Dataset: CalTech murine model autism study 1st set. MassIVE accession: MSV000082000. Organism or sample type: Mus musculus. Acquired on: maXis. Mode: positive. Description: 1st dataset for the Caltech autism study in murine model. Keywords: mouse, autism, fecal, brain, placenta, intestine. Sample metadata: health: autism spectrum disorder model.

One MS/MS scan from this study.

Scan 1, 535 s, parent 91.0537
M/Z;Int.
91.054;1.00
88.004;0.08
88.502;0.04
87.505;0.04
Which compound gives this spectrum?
Best ion formula, uncertain: C7H7+. May be an in-source fragment.
